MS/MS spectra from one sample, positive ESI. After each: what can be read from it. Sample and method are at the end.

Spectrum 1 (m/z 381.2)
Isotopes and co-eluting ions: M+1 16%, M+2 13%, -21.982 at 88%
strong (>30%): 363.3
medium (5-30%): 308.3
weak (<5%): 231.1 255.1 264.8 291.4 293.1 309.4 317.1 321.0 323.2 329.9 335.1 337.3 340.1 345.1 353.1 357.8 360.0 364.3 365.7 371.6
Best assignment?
Best ion formula, uncertain: C25H33O3+. This spectrum alone may not be enough to confirm it. tR 85.3 min. CE 35.

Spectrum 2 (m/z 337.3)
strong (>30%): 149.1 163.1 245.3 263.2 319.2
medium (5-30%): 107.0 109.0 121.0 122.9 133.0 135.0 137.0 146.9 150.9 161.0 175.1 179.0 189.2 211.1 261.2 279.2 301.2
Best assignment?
Best ion formula, uncertain: C21H37O3+. This spectrum alone may not be enough to confirm it. tR 86.2 min. CE 35.

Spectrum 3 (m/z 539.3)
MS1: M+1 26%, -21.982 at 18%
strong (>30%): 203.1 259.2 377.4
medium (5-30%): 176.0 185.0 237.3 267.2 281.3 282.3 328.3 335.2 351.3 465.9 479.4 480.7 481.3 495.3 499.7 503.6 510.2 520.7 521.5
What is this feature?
Best ion formula, uncertain: C25H43N6O7+. This spectrum alone may not be enough to confirm it. tR 86.3 min. CE 35.

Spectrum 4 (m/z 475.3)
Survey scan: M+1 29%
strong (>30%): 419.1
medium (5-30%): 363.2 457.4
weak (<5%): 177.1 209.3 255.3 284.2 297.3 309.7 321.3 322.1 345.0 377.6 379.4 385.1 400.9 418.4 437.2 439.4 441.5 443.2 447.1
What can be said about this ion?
Best ion formula, uncertain: C28H44O4P+. This spectrum alone may not be enough to confirm it. tR 86.6 min. CE 35.

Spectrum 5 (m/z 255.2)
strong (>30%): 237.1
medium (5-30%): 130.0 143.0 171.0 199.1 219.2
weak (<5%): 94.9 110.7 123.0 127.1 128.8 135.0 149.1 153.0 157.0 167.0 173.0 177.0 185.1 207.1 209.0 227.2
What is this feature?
Best ion formula, uncertain: C16H31O2+. This spectrum alone may not be enough to confirm it. tR 87.0 min. CE 35.

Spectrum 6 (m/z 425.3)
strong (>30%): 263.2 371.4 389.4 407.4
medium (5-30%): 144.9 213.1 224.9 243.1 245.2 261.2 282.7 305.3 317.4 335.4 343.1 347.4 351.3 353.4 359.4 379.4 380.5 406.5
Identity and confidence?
Best ion formula, uncertain: C24H41O6+. This spectrum alone may not be enough to confirm it. tR 91.5 min. CE 35.

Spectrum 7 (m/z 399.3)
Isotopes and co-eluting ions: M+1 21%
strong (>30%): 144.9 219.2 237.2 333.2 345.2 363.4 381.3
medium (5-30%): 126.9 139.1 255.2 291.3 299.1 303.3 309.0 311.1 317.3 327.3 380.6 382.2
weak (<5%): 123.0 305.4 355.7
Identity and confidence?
Best ion formula, uncertain: C22H39O6+. This spectrum alone may not be enough to confirm it. tR 93.8 min. CE 35.

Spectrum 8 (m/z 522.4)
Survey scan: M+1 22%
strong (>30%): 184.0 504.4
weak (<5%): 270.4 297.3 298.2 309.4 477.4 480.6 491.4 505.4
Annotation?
Best ion formula, uncertain: C26H53NO7P+. This spectrum alone may not be enough to confirm it. tR 95.7 min. CE 35.

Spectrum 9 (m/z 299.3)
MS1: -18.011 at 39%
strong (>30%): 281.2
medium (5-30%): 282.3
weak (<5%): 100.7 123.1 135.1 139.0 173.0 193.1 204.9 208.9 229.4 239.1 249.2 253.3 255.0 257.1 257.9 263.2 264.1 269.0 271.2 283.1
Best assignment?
Best ion formula, uncertain: C18H35O3+. This spectrum alone may not be enough to confirm it. tR 97.2 min. CE 35.

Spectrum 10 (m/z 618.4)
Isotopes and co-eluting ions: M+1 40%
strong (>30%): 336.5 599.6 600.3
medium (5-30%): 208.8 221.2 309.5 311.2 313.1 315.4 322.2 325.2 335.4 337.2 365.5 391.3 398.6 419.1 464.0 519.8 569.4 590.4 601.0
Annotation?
Best ion formula, uncertain: C32H60NO10+. This spectrum alone may not be enough to confirm it. tR 97.7 min. CE 35.

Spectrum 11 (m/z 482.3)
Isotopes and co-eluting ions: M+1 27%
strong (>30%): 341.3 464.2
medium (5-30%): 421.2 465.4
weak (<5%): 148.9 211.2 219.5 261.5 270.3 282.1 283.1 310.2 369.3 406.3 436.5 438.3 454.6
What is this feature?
Best ion formula, uncertain: C23H49NO7P+. This spectrum alone may not be enough to confirm it. tR 99.4 min. CE 35.

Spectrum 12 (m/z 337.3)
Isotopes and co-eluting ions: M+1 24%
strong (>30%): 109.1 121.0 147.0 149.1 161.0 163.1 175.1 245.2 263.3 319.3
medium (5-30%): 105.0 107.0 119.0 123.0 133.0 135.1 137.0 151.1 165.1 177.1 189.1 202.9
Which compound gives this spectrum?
Best ion formula, uncertain: C21H37O3+. This spectrum alone may not be enough to confirm it. tR 100.2 min. CE 35.

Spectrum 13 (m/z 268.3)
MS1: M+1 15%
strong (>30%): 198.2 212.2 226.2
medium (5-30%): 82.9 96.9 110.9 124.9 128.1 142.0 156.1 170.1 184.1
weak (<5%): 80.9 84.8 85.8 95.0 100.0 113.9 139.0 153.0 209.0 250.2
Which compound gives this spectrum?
Best ion formula, uncertain: C17H34NO+. This spectrum alone may not be enough to confirm it. tR 103.0 min. CE 35.

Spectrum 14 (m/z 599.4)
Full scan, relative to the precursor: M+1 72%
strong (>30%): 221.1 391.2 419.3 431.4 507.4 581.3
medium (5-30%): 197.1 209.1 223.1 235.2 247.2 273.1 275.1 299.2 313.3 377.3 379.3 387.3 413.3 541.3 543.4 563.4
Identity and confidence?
Best ion formula, uncertain: C40H55O4+. This spectrum alone may not be enough to confirm it. tR 103.9 min. CE 35.

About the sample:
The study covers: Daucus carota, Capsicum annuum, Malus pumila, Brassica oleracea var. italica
Mass spectrometer: LTQ-FT (Thermo Fisher Scientific)
Sample metadata: tissue: fruit; isolate: KDRI2022_SE62_KP009; organism: Capsicum annuum
Dataset: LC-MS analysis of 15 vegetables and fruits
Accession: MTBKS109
